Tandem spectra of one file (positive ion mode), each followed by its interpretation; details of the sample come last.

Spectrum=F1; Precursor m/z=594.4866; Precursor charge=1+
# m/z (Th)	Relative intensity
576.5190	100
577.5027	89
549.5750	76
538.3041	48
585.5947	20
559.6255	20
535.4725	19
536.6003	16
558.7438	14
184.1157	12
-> The ion is C32H69NO6P+. A better scan would help confirm this. Some main peaks are unassigned, so the spectrum may be mixed. Observed at 2974 s.

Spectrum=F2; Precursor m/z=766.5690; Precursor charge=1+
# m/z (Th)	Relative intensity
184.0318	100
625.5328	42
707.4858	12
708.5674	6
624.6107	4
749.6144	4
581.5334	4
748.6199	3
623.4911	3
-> Ion formula probably C44H81NO7P+. Observed at 3141 s.

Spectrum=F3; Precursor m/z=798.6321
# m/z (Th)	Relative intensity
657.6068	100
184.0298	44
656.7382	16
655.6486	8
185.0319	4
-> Ion formula probably C46H89NO7P+. Observed at 3548 s.

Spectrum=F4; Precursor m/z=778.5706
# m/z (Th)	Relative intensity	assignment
392.3136	100	C24H42NO3+
387.3264	33	C26H43O2+
760.6736	17
418.3297	5	C26H44NO3+
637.5641	5	C40H78O3P+
390.3477	4
392.9562	3
-> The ion is C45H81NO7P+. Likely class: Glycerophospholipids. A better scan would help confirm this. Confidence 0.93. Observed at 3592 s.

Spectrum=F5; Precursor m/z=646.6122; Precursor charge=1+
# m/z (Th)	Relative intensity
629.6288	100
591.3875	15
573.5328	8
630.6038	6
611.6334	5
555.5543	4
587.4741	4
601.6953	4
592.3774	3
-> Ion formula probably C42H80NO3+. A better scan would help confirm this. Some main peaks are unassigned, so the spectrum may be mixed. Observed at 3796 s.

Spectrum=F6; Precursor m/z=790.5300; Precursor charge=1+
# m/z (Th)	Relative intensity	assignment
184.0729	100	C5H15NO4P+
649.5175	37	C43H69O4+
605.5487	16	C39H73O4+
95.0850	5	C7H11+
265.2518	5	C18H33O+
339.2885	4	C21H39O3+
124.9994	3
109.1008	3
121.1008	3
131.0852	3
-> Ion formula probably C45H77NO8P+. Likely class: Glycerophospholipids. A better scan would help confirm this. Confidence 0.83. Observed at 3245 s.

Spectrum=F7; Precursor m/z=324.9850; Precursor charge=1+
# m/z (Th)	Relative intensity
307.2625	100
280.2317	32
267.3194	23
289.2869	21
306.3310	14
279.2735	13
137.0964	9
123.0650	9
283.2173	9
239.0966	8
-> Unassigned. Observed at 2979 s.

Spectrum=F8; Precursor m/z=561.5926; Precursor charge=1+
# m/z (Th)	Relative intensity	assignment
123.1164	100	C9H15+
109.1007	69	C8H13+
95.0850	50	C7H11+
137.1321	49	C10H17+
97.1006	38	C7H13+
111.1164	31	C8H15+
165.1633	30	C12H21+
151.1477	28	C11H19+
292.2990	25
264.2674	25
-> Ion formula probably C39H77O+. Confidence 0.57. Observed at 4161 s.
Possible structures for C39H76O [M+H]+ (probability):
- nonatriacont-30-en-2-one, CCCCCCCCC=CCCCCCCCCCCCCCCCCCCCCCCCCCCCC(C)=O, p=0.35
- something else, p=0.65

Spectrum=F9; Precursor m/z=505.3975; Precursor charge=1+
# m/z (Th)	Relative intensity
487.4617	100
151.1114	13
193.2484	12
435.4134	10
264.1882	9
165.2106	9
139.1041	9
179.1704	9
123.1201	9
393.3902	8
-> Small ions: 151.1114 C10H15O+. Observed at 3959 s.

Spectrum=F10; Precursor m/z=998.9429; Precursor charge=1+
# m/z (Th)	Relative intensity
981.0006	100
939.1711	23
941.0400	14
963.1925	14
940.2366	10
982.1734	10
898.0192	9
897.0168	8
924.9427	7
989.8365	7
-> Ion formula probably C65H124NO5+. A better scan would help confirm this. Observed at 4127 s.

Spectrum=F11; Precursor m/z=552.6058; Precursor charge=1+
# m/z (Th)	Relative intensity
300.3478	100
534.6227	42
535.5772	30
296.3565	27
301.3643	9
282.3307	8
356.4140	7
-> Ion formula probably C37H78NO+. Observed at 3961 s.

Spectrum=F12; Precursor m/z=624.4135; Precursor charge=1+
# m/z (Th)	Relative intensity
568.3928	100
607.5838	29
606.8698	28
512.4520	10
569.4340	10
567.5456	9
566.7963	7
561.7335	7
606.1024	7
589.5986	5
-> Ion formula probably C38H59NO4P+. Another ion of the same compound would help confirm this. Observed at 3320 s.

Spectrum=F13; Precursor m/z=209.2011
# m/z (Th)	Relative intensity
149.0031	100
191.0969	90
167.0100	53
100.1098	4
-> Ion formula probably C13H25N2+. A better scan would help confirm this. Some main peaks are unassigned, so the spectrum may be mixed. Observed at 3178 s.

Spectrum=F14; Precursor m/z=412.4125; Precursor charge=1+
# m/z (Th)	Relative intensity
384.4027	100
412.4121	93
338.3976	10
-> The ion is C26H54NO2+. A better scan would help confirm this. Observed at 3688 s.

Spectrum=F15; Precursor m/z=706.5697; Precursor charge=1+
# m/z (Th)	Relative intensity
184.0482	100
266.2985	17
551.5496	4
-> Ion formula probably C39H81NO7P+. Confidence 0.72. Observed at 3392 s.

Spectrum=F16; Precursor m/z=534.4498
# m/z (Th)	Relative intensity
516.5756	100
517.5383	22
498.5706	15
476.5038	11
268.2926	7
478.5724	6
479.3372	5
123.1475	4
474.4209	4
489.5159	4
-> Ion formula probably C33H60NO4+. A better scan would help confirm this. Observed at 3646 s.

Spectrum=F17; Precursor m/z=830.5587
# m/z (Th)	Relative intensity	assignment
647.4983	100
771.4906	40	C43H73NaO8P+
146.9813	22	C2H5NaO4P+
830.5640	19	C46H82NNaO8P+ (precursor)
184.0729	17
625.5167	12
339.2882	3
-> Ion C46H82NNaO8P+, likely [M+Na]+ of C46H82NO8P; structure open. Likely class: Glycerophospholipids. Confidence 0.78. Observed at 3251 s.

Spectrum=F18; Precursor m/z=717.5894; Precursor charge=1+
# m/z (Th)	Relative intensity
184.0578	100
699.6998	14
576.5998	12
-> Ion formula probably C40H82N2O6P+. A better scan would help confirm this. Some main peaks are unassigned, so the spectrum may be mixed. Observed at 3191 s.

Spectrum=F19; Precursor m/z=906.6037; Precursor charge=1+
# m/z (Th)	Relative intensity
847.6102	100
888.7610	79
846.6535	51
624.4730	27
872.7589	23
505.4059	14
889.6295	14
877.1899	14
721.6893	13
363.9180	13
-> Ion formula probably C47H89NO13P+. A better scan would help confirm this. Some main peaks are unassigned, so the spectrum may be mixed. Observed at 3240 s.

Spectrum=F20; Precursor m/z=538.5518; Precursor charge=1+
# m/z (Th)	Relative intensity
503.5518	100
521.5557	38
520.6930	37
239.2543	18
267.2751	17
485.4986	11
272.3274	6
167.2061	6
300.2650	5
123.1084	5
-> The ion is C35H72NO2+. A better scan would help confirm this. Observed at 3738 s.

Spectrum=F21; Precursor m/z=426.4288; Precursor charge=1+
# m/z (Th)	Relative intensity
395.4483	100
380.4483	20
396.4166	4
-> Ion formula probably C27H56NO2+. Some main peaks are unassigned, so the spectrum may be mixed. Observed at 3814 s.

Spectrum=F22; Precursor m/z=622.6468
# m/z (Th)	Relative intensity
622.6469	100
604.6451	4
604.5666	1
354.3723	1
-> Ion formula probably C41H84NO2+. Observed at 3830 s.

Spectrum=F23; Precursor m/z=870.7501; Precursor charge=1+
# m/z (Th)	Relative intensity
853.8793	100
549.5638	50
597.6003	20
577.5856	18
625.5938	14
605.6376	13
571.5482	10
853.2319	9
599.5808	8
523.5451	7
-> Ion formula probably C55H100NO6+. Some main peaks are unassigned, so the spectrum may be mixed. Observed at 4233 s.

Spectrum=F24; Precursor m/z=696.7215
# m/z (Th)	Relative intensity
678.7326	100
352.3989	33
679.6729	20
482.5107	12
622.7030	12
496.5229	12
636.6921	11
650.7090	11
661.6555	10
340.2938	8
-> Likely inorganic or metal-containing ion. Confidence 0.65. Observed at 4065 s.

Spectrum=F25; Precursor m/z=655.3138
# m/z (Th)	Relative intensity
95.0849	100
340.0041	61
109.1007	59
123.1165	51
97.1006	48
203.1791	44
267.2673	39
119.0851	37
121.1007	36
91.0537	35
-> Small ions: 123.1165 C9H15+, 121.1007 C9H13+, 119.0851 C9H11+, 109.1007 C8H13+, 97.1006 C7H13+, 95.0849 C7H11+, 91.0537 C7H7+. Often a marker: 91.0537 (benzyl or tropylium); isomers are possible. Observed at 3314 s.

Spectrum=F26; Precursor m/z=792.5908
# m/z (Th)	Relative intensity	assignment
651.5427	100	C40H76O4P+
184.0317	63
607.5872	35
650.6614	22
649.6036	7
606.5858	7
605.6077	4
-> Ion formula probably C46H83NO7P+. A better scan would help confirm this. Confidence 0.59. Observed at 3243 s.

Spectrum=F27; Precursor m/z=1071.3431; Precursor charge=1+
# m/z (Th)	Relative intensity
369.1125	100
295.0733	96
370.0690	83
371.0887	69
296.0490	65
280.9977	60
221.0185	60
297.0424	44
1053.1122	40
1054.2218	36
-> Likely siloxane background ion. A better scan would help confirm this. Confidence 0.93. Observed at 4190 s.

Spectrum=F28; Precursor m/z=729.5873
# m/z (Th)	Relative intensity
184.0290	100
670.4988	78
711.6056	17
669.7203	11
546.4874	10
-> Formula candidates: C41H82N2O6P+ 0.16. Observed at 3108 s.

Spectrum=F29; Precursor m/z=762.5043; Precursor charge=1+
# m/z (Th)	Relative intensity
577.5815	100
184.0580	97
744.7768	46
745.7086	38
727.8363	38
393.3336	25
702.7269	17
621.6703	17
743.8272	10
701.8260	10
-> Ion formula probably C43H73NO8P+. Some main peaks are unassigned, so the spectrum may be mixed. Observed at 3930 s.

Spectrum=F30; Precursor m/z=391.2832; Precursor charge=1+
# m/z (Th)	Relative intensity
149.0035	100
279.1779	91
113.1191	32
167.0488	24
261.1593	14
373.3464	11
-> Ion formula probably C24H39O4+. A better scan would help confirm this. Some main peaks are unassigned, so the spectrum may be mixed. Observed at 2969 s.

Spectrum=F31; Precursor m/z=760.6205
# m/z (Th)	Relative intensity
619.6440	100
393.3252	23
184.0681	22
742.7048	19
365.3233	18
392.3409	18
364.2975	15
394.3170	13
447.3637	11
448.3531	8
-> Ion formula probably C43H87NO7P+. A better scan would help confirm this. Observed at 3827 s.

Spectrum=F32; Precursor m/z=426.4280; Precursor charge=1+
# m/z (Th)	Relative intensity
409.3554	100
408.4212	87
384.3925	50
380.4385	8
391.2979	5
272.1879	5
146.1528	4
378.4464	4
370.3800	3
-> Ion formula probably C27H56NO2+. Observed at 3063 s.

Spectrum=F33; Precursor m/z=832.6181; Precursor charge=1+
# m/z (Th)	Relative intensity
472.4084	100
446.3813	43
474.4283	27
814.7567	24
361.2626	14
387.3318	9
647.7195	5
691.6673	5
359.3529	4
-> The ion is C49H87NO7P+. A better scan would help confirm this. Observed at 3760 s.

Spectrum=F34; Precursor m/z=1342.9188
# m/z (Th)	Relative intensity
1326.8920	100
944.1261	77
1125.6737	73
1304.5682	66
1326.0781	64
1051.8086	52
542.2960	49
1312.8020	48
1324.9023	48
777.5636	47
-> The ion is C84H130NO8P2+. Another ion of the same compound would help confirm this. Some main peaks are unassigned, so the spectrum may be mixed. Observed at 3619 s.

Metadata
Organism: Homo sapiens
MS platform: LTQ Orbitrap Velos
Study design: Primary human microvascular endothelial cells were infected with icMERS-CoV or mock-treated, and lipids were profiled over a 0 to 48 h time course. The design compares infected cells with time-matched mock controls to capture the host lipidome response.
Extract: MPLEx chloroform phase (lipids)
Time: 12 h
Material: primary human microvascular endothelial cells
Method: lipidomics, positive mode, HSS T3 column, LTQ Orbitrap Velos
Treatment: icMERS-CoV infection
Project: Primary human microvascular endothelial cells lipidome response to an icMERS (GNPS)
